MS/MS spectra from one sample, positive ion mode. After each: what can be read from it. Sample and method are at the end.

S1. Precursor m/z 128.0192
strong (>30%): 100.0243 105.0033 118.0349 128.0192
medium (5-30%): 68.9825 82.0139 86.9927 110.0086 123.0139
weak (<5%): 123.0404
Likely magnesium adduct ion: MgC3H6NO3+. Estimated probability 0.73. RT = 15 s

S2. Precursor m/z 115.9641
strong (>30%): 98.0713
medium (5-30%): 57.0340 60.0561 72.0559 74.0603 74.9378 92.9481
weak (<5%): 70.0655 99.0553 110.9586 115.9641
Likely nickel adduct ion: NiC2H4NO+. This scan alone may not settle the call. Estimated probability 0.81. RT = 15 s

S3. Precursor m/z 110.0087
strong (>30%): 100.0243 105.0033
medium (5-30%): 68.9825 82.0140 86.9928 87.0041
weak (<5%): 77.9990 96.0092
Likely magnesium adduct ion: MgC3H4NO2+. Estimated probability 0.96. RT = 16 s

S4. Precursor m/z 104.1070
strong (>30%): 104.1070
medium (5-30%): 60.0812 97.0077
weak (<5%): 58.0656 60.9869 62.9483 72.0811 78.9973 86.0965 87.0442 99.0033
The ion is C5H14NO+. RT = 17 s

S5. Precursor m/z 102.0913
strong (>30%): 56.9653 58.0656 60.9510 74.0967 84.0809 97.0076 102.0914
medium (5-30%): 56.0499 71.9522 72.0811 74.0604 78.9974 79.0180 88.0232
The ion is C5H12NO+. Possibly formed in the source. RT = 18 s

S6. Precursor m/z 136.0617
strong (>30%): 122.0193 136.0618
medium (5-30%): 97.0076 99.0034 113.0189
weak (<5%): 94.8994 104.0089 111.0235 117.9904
The ion is C5H6N5+. RT = 18 s

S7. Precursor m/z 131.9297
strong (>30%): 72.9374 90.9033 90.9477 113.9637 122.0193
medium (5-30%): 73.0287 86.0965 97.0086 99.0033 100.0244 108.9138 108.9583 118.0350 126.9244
Reads as inorganic or metal-containing ion. Estimated probability 0.80. RT = 19 s

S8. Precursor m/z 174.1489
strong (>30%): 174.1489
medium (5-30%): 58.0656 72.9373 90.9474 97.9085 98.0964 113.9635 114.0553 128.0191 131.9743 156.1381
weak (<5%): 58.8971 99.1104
The ion is C9H20NO2+. This scan alone may not settle the call. RT = 20 s

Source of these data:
Source given for the study: environmental samples
Mass spectrometer: Q Exactive
Sample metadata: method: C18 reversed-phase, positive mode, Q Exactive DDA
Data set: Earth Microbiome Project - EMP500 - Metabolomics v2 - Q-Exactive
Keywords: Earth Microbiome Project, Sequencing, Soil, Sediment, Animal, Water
